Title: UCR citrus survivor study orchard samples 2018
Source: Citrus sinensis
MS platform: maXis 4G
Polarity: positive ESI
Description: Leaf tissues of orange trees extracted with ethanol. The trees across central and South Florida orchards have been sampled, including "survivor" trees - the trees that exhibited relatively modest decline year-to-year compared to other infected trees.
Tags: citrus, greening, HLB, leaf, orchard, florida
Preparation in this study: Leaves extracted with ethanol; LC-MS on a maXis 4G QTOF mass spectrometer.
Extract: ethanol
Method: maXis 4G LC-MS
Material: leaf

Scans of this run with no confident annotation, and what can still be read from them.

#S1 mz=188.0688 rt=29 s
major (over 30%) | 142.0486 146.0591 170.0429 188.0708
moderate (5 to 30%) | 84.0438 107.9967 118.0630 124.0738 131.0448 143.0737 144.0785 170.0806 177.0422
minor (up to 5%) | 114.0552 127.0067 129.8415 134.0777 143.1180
Losses from the precursor: CO2 to 144.0785. Fragments with one fitting formula: 114.0552 C5H8NO2+, 84.0438 C4H6NO+.

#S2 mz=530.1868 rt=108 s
major (over 30%) | 222.0755 [C11H12NO4+]
moderate (5 to 30%) | 207.0546 223.0776 384.1285 [C17H22NO9+]
minor (up to 5%) | 85.0274 175.0349 385.1351 530.1832 [precursor]
Ion C23H32NO13+, likely [M+H]+ of C23H31NO13; structure open.

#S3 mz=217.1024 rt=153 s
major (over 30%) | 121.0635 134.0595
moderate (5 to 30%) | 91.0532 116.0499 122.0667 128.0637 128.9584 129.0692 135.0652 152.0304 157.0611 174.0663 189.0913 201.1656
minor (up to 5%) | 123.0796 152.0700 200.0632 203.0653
Fragments with one fitting formula: 129.0692 C10H9+, 91.0532 C7H7+.

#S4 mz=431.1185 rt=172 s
major (over 30%) | 183.0649 [C9H11O4+]
moderate (5 to 30%) | 127.0377 [C6H7O3+] 165.0536 [C9H9O3+] 184.0684 294.1101 [C15H18O6+•]
minor (up to 5%) | 99.0401 121.0279 141.0498 169.0779 185.0700 192.0704 207.0655 259.0954 279.0885 289.1217 295.1144 303.1851 431.1238
Ion C18H23O12+, likely [M+H]+ of C18H22O12; structure open.

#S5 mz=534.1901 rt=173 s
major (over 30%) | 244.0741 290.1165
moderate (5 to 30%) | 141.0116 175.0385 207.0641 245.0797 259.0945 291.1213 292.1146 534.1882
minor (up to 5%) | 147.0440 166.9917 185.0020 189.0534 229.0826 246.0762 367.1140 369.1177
Ranked ion formulas (unconfirmed): C25H32N3O8S+ (score 0.12, explains 90%).

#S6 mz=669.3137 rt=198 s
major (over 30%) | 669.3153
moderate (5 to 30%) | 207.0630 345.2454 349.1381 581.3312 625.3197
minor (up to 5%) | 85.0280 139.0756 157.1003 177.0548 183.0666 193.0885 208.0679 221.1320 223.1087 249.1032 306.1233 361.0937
Fragments with one fitting formula: 157.1003 C12H13+, 139.0756 C8H11O2+, 85.0280 C4H5O2+.

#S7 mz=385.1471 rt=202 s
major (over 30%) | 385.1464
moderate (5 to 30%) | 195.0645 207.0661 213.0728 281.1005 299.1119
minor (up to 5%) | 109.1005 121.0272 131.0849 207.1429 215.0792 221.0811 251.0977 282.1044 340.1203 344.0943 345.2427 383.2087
Ion formula probably C16H26NaO9+.

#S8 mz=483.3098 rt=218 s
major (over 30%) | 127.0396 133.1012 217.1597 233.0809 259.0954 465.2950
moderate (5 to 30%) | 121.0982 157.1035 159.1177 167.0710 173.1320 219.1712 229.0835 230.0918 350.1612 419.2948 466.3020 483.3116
Ion formula probably C30H43O5+. Another ion of the same compound would help confirm this.

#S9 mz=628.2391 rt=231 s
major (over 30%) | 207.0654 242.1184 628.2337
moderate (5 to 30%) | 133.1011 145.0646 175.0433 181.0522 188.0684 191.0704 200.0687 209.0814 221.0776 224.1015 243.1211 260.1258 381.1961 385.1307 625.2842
Fragments with one fitting formula: 133.1011 C10H13+.

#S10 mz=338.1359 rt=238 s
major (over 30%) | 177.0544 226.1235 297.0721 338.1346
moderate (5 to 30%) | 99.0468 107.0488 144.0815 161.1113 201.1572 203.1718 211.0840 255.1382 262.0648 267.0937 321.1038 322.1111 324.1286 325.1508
Fragments with one fitting formula: 107.0488 C7H7O+.

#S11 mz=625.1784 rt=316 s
major (over 30%) | 324.0828 [C16H15NNaO5+] 365.0994
moderate (5 to 30%) | 302.1021 [C16H16NO5+] 325.0883 335.0543 [C19H11O6+] 366.1031
minor (up to 5%) | 134.0616 258.0779 269.0682 282.0761 303.1024 322.1428 350.0739 622.0280
Composition C32H30N2NaO10+; not identified further. A better scan would help confirm this.

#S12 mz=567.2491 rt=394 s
major (over 30%) | 286.0703 [C15H12NO5+] 495.1916 [C30H27N2O5+ (loss of C4H8O)] 496.1952 567.2482 [precursor]
moderate (5 to 30%) | 181.0875 [C13H11N+•] 258.0755 [C14H12NO4+] 266.1552 287.0742 288.0857 [C15H14NO5+] 324.1215 [C19H18NO4+] 327.1570 [C20H23O4+] 447.1349 465.1413 [C28H21N2O5+] 479.1600 [C29H23N2O5+ (loss of C5H12O)] 480.1682 494.1845 [C30H26N2O5+•] 497.2023 509.2059 [C31H29N2O5+ (loss of C3H6O)]
Ion formula probably C34H35N2O6+.

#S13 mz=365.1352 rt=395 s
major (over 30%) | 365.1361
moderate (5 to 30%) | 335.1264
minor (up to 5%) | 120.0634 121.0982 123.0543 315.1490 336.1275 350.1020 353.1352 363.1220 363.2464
Ion formula probably C20H22NaO5+. Possibly formed in the source.

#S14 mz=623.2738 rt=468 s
major (over 30%) | 254.1176 [C16H16NO2+] 310.1058 [C18H16NO4+] 338.1034 [C22H14N2O2+•] 340.1172 [C19H18NO5+] 621.2543 623.2756 [precursor]
moderate (5 to 30%) | 105.0327 [C7H5O+] 255.1203 280.0600 [C16H10NO4+] 284.0542 [C15H10NO5+] 297.1387 [C21H17N2+] 310.0672 311.1190 325.0894 327.1578 [C20H23O4+] 328.1677 [C23H22NO+] 339.1078 605.2662
Ion formula probably C37H39N2O7+.

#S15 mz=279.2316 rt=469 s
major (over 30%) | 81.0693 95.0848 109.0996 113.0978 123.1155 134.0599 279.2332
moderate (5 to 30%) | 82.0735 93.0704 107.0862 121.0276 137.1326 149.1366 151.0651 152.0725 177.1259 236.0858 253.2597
Fragments with one fitting formula: 137.1326 C10H17+, 95.0848 C7H11+, 93.0704 C7H9+, 81.0693 C6H9+.

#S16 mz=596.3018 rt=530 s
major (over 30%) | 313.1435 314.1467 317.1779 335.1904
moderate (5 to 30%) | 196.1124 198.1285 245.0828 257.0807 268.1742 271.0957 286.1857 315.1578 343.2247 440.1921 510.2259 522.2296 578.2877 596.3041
Losses from the precursor: H2O to 578.2877.

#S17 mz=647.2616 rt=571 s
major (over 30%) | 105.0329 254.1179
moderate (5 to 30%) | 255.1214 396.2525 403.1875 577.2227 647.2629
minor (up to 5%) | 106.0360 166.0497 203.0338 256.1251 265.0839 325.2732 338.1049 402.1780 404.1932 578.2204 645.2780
Composition C38H40NaO8+; not identified further. A better scan would help confirm this. Much of the strong signal is not assigned to this ion.

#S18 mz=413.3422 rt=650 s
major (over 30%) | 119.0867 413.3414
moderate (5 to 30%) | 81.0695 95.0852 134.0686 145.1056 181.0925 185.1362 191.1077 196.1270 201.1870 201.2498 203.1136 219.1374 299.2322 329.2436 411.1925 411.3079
Ion formula probably C28H45O2+. Much of the strong signal is not assigned to this ion.

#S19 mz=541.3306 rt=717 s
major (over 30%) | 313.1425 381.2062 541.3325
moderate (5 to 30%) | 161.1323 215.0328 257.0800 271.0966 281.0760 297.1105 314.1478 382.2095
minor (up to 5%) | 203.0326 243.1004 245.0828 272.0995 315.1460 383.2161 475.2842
Fragments with one fitting formula: 161.1323 C12H17+. Ranked ion formulas (unconfirmed): C28H49N2O6S+ (score 0.19, explains 95%).

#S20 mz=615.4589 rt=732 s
major (over 30%) | 363.2495 [C20H36NaO4+] 615.4583 [precursor]
moderate (5 to 30%) | 109.0303 115.0882 139.1521 159.1176 218.2124 272.1206 345.2394 364.2586 365.2562 396.2452 403.1908 404.3166 485.2319 612.5456 613.3113 613.4581
Ion formula probably C36H64NaO6+.

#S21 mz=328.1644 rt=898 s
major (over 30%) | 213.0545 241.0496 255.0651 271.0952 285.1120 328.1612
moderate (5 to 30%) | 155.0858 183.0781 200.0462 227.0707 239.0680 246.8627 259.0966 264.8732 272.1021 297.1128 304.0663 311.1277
Losses from the precursor: C4H8 to 272.1021. Fragments with one fitting formula: 155.0858 C12H11+.

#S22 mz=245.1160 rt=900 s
major (over 30%) | 189.0547 [C11H9O3+ (loss of C4H8)] 243.1014 245.1169 [precursor]
moderate (5 to 30%) | 103.0532 [C8H7+] 131.0486 [C9H7O+] 159.0441 [C10H7O2+ (loss of C5H10O)] 175.0385 [C10H7O3+ (loss of C5H10)] 187.0396 190.0604 201.0541 [C12H9O3+ (loss of C3H8)] 243.0640
minor (up to 5%) | 77.0388 115.0538 [C9H7+] 128.0614 173.0602 210.0717 213.0522 229.0853 [C14H13O3+ (loss of CH4)]
Ion C15H17O3+, likely [M+H]+ of C15H16O3; structure open.
